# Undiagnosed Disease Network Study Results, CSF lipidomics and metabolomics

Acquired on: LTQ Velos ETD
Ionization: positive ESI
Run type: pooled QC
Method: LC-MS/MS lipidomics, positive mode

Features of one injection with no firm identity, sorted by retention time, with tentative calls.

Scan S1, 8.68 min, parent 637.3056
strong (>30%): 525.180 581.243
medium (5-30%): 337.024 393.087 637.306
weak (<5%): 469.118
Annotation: Mass differences fit C4H8 to 581.243. Tentative formulas, best first: C33H51O8P2+ (score 0.45, explains 100%). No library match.

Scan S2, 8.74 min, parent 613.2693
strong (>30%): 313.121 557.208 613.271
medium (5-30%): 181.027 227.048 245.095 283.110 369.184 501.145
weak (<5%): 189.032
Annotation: Mass differences fit C4H8 to 557.208. Tentative formulas, best first: C30H47O9P2+ (score 0.34, explains 100%). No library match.

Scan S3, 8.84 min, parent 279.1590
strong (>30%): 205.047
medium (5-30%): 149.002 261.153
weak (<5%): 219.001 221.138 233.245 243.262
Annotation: Ion formula C16H23O4+; adduct and structure open. A better scan would help confirm this. Some main peaks are unassigned, so the spectrum may be mixed.

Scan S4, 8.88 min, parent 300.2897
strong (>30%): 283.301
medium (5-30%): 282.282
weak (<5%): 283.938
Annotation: Ion formula C18H38NO2+; adduct and structure open. Some main peaks are unassigned, so the spectrum may be mixed.

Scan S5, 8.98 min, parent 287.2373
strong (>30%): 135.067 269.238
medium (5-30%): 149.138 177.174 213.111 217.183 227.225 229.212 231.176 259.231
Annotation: Ion formula C20H31O+; adduct and structure open. A better scan would help confirm this.

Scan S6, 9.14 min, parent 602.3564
strong (>30%): 602.357 [C34H49N3NaO5+ (precursor)]
medium (5-30%): 166.023 [C4H5N3NaO3+] 219.175 [C15H23O+] 384.190 [C19H27N3NaO4+]
weak (<5%): 133.086 241.156 [C15H22NaO+]
Annotation: [M+Na]+ of C34H49N3O5, probably Cn1c(=O)n(Cc2cc(C(C)(C)C)c(O)c(C(C)(C)C)c2)c(=O)n(Cc2cc(C(C)(C)C)c(O)c(C(C)(C)C)c2)c1=O. Class: Benzene and substituted derivatives.
Chance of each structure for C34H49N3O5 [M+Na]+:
Cn1c(=O)n(Cc2cc(C(C)(C)C)c(O)c(C(C)(C)C)c2)c(=O)n(Cc2cc(C(C)(C)C)c(O)c(C(C)(C)C)c2)c1=O: 77%
other: 23%

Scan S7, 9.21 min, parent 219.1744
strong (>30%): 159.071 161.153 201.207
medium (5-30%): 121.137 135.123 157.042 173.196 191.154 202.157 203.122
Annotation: Best ion formula, uncertain: C15H23O+. A better scan would help confirm this.

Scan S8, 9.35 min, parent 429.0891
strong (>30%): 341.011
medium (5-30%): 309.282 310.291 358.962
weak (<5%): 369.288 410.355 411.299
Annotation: Likely siloxane background ion. A better scan would help confirm this.

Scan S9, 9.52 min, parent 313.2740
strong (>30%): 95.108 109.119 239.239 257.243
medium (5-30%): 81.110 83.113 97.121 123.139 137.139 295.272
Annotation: Best ion formula, uncertain: C19H37O3+. A better scan would help confirm this.

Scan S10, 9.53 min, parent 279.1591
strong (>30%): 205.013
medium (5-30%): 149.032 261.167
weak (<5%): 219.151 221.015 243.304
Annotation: Ion formula C16H23O4+; adduct and structure open. A better scan would help confirm this. Some main peaks are unassigned, so the spectrum may be mixed.

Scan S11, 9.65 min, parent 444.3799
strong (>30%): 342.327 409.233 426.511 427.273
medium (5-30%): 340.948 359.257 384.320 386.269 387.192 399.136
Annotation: Best ion formula, uncertain: C24H50N3O4+. A better scan would help confirm this. Some main peaks are unassigned, so the spectrum may be mixed.

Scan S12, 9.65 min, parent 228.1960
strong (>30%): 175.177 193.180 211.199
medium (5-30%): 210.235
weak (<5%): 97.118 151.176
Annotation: Best ion formula, uncertain: C13H26NO2+. Some main peaks are unassigned, so the spectrum may be mixed.

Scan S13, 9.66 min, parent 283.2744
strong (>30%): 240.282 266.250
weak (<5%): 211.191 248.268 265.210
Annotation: Best ion formula, uncertain: C17H35N2O+. A better scan would help confirm this. Some main peaks are unassigned, so the spectrum may be mixed.

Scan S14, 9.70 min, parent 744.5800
strong (>30%): 133.086 [C6H13O3+] 177.112 [C8H17O4+]
medium (5-30%): 97.101 [C7H13+] 111.117 [C8H15+] 117.091 [C6H13O2+] 131.071 [C6H11O3+] 221.139 [C10H21O5+] 313.311 [C20H41O2+]
weak (<5%): 175.097 269.285
Annotation: [M+NH4]+ of C38H78O12; a weak lead is CCCCCCCCCCCCCCCCOCCOCCOCCOCCOCCOCCOCCOCCOCCOCCOCCO or something close to it.
Chance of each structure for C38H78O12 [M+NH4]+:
CCCCCCCCCCCCCCCCOCCOCCOCCOCCOCCOCCOCCOCCOCCOCCOCCO: 62%
other: 38%

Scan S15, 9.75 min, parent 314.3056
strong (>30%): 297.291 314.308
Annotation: Best ion formula, uncertain: C19H40NO2+. Some main peaks are unassigned, so the spectrum may be mixed.
